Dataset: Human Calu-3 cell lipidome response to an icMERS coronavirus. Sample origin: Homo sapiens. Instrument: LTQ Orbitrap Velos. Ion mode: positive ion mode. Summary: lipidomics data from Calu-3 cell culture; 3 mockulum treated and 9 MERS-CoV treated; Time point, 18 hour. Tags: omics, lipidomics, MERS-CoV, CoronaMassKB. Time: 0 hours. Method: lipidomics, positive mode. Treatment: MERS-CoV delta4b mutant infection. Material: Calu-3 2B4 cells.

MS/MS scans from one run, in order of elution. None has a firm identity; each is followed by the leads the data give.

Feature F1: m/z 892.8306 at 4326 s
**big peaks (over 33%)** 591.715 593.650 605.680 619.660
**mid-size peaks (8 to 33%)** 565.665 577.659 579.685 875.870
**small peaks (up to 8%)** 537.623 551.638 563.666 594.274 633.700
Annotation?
Best ion formula, uncertain: C56H110NO6+. This scan alone may not settle the call.

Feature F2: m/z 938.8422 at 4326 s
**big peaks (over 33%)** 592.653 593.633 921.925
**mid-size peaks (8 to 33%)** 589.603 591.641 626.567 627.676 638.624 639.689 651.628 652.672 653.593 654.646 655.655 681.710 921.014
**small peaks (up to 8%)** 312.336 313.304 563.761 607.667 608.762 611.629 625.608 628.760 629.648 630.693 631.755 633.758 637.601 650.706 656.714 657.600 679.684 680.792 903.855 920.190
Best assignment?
Best ion formula, uncertain: C61H110NO5+. What was isolated is the M+2 isotope of that ion.

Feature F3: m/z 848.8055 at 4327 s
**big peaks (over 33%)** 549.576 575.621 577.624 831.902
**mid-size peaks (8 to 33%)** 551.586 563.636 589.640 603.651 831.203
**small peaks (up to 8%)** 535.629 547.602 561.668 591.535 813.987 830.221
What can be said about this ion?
Best ion formula, uncertain: C54H106NO5+. This scan alone may not settle the call.

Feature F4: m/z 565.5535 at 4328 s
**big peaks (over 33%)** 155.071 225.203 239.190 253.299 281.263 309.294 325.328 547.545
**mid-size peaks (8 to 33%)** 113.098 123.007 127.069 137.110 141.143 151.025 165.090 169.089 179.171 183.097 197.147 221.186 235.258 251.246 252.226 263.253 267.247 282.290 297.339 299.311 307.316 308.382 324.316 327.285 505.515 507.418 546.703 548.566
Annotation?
Losses from the precursor: H2O to 547.545. Small ions: 155.071 C8H11O3+.

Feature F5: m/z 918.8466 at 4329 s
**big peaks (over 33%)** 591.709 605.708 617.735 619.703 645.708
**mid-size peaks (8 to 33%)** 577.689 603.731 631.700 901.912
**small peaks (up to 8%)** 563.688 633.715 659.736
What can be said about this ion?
Best ion formula, uncertain: C58H112NO6+.

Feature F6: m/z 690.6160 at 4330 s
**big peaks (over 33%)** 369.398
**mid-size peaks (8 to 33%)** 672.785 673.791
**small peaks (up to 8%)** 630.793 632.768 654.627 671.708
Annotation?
Best ion formula, uncertain: C47H80NO2+. Class: Steroids and steroid derivatives. This scan alone may not settle the call. (p = 0.71)

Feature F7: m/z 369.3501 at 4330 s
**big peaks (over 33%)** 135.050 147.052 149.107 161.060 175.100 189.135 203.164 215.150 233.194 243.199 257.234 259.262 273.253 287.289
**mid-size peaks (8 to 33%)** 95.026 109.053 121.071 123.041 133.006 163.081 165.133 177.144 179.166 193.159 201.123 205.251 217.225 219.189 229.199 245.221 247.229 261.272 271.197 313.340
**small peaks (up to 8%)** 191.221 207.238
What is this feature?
Best ion formula, uncertain: C27H45+. This scan alone may not settle the call. Much of the strong signal is not assigned to this ion.

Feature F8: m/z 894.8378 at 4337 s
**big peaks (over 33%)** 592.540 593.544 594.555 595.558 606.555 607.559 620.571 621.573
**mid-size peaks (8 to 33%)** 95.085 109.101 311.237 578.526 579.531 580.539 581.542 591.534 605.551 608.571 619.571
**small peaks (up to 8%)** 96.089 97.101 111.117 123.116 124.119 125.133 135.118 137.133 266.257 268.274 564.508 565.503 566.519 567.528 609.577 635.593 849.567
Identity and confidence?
Ion formula C56H110NO6+; adduct and structure open. What was isolated is the M+2 isotope of that ion.

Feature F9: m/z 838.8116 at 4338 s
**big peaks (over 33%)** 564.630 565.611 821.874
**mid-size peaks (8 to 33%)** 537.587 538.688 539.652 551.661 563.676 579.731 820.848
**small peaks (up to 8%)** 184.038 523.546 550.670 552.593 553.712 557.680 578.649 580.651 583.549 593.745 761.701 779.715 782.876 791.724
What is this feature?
Best ion formula, uncertain: C53H106NO5+. What was isolated is the M+2 isotope of that ion.

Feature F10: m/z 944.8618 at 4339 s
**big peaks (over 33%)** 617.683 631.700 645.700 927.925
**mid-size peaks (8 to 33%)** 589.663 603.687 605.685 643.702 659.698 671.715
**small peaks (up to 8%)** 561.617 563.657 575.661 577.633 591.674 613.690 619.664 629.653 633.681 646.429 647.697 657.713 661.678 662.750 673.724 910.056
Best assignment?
Best ion formula, uncertain: C60H114NO6+.

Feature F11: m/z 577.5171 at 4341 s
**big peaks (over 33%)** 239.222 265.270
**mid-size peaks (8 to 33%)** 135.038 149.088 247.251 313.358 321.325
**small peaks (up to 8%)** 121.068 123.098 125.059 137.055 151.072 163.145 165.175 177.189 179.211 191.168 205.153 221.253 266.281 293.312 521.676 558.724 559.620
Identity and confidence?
Ion formula C37H69O4+; adduct and structure open. This scan alone may not settle the call. Much of the strong signal is not assigned to this ion.

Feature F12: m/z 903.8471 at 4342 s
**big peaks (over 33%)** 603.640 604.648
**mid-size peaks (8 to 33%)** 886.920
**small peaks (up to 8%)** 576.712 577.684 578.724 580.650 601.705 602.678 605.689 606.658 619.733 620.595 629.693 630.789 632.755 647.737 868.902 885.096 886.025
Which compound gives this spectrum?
Best ion formula, uncertain: C57H111N2O5+. Another ion of the same compound would help confirm this.

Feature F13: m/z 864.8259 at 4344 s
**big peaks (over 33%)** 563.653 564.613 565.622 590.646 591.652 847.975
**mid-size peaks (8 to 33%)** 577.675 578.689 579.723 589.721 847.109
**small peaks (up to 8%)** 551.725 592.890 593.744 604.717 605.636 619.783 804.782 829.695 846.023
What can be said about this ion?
Best ion formula, uncertain: C55H108NO5+. What was isolated is the M+2 isotope of that ion.

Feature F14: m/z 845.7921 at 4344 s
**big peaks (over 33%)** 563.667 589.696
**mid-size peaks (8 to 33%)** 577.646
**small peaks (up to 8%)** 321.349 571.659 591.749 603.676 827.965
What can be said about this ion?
Best ion formula, uncertain: C55H105O5+. This scan alone may not settle the call.

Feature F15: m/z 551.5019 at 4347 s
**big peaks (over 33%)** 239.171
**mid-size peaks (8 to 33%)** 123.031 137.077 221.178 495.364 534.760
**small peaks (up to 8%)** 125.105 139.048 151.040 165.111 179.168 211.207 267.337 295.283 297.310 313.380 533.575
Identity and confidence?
Ion formula C35H67O4+; adduct and structure open. This scan alone may not settle the call. Much of the strong signal is not assigned to this ion.

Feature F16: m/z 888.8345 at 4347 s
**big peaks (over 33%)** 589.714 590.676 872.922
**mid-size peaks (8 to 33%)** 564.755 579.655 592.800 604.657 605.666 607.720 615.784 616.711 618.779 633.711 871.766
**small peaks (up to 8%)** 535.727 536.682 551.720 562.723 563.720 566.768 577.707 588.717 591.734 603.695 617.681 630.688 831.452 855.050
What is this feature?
Best ion formula, uncertain: C57H110NO5+. This scan alone may not settle the call.
